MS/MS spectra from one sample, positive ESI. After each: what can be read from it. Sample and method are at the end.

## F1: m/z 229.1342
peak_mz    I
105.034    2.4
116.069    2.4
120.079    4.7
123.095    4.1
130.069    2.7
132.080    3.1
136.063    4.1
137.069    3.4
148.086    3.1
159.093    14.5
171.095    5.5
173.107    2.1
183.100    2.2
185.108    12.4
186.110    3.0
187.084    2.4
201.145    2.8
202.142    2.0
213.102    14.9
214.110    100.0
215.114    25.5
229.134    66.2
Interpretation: Ion C14H17N2O+, likely [M+H]+ of C14H16N2O; structure open. This scan alone may not settle the call. (p = 0.85). RT 6.8 min.
Candidates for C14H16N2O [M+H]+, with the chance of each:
Aureusimine B, CC(C)c1ncc(Cc2ccccc2)[nH]c1=O 0.25
none of these 0.75
Peaks:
m/z 229.134 C14H17N2O+ precursor
m/z 214.110 C13H14N2O+•
m/z 213.102 C13H13N2O+

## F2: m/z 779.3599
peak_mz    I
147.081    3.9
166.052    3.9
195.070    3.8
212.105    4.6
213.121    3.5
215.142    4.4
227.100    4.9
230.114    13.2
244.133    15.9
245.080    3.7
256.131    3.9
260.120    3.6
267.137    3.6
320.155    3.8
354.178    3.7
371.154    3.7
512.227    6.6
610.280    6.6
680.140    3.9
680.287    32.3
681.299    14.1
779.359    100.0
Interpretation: Best ion formula, uncertain: C37H52N6NaO11+. Another ion of the same compound would help confirm this. (p = 0.69). RT 6.8 min.
Peaks:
m/z 779.359 C37H52N6NaO11+ precursor
m/z 267.137 C18H19O2+
m/z 244.133 C15H18NO2+
m/z 215.142 C15H19O+
m/z 212.105 C14H14NO+
m/z 166.052 C11H6N2+•
m/z 147.081 C10H11O+

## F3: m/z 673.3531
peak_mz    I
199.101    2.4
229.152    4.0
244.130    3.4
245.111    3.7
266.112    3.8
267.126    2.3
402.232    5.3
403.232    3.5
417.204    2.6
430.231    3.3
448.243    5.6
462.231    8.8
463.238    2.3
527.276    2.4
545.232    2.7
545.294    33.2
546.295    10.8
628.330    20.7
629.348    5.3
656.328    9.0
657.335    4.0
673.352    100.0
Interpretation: Ion C31H50N6NaO9+, likely [M+Na]+ of C31H50N6O9; structure open. (p = 0.75). RT 6.9 min.
Peaks:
m/z 673.352 C31H50N6NaO9+ precursor
m/z 657.335 C31H48N5NaO9+•
m/z 656.328 C31H47N5NaO9+
m/z 628.330 C30H47N5NaO8+
m/z 229.152 C9H22N2NaO3+

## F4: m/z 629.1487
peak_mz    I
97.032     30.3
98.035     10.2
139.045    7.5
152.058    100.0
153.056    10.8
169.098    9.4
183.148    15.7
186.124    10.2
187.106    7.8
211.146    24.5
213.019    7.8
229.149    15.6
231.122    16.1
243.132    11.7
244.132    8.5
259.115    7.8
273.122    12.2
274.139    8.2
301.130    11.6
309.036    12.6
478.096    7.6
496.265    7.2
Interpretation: Best ion formula, uncertain: C20H26N10O12P+. This scan alone may not settle the call. (p = 0.64). RT 6.9 min.
Candidates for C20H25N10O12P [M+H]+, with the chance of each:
Nc1nc2c(ncn2C2OC(COP(=O)(O)OC3C(CO)OC(n4cnc5c(=O)[nH]c(N)nc54)C3O)C(O)C2O)c(=O)[nH]1 0.16
Nc1nc2c(ncn2C2OC(COP(=O)(O)OCC3OC(n4cnc5c(=O)[nH]c(N)nc54)C(O)C3O)C(O)C2O)c(=O)[nH]1 0.12
Nc1nc2c(ncn2C2OC(COP(=O)(O)OC3C(O)C(CO)OC3n3cnc4c(=O)[nH]c(N)nc43)C(O)C2O)c(=O)[nH]1 0.06
none of these 0.66
Peaks:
m/z 169.098 C6H18O3P+
m/z 153.056 C11H7N+•

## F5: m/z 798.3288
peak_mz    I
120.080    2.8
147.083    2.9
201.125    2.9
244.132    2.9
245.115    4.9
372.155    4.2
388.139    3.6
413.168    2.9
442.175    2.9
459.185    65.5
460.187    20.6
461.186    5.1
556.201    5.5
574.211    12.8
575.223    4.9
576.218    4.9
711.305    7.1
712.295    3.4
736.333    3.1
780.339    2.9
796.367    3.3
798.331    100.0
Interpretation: Ion C35H49N7NaO13+, likely [M+Na]+ of C35H49N7O13; structure open. Likely class: Polypeptides. Another ion of the same compound would help confirm this. (p = 0.89). RT 7.0 min.
Peaks:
m/z 798.331 C35H49N7NaO13+ precursor
m/z 712.295 C33H42N7O11+
m/z 244.132 C15H18NO2+
m/z 201.125 C12H18NaO+
m/z 120.080 C8H10N+

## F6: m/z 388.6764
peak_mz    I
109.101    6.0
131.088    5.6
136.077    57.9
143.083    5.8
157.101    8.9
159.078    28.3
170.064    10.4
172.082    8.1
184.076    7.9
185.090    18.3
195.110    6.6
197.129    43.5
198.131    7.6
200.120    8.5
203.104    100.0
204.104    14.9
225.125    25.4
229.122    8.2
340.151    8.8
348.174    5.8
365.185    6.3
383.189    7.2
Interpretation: Small ions: 157.101 C12H13+, 109.101 C8H13+. No confident formula. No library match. RT 7.0 min.

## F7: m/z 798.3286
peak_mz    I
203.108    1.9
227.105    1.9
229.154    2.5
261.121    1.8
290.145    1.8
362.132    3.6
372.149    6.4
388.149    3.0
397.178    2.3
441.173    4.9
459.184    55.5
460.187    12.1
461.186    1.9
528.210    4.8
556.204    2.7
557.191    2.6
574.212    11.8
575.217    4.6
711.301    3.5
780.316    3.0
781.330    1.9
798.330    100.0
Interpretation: Ion C35H49N7NaO13+, likely [M+Na]+ of C35H49N7O13; structure open. Another ion of the same compound would help confirm this. (p = 0.82). RT 7.0 min.
Peaks:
m/z 798.330 C35H49N7NaO13+ precursor
m/z 780.316 C35H47N7NaO12+

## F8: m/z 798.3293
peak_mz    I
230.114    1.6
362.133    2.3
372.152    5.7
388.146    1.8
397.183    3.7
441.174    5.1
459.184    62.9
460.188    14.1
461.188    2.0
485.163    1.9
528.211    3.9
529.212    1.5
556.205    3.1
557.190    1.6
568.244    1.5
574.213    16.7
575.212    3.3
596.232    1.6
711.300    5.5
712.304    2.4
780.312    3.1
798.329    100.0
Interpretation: Best ion formula, uncertain: C35H49N7NaO13+. Another ion of the same compound would help confirm this. (p = 0.56). RT 7.1 min.
Peaks:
m/z 798.329 C35H49N7NaO13+ precursor
m/z 780.312 C35H47N7NaO12+
m/z 711.300 C34H43N6O11+

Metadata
Species: Staphylococcus aureus
MS platform: maXis
Preparation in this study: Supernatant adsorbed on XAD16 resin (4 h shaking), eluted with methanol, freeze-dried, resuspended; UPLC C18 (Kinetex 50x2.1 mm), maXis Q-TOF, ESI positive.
Strain: JE2
Treatment: monoculture
Material: culture supernatant XAD16 extract
Medium: BHI liquid medium
Setting: anaerobic culture
Method: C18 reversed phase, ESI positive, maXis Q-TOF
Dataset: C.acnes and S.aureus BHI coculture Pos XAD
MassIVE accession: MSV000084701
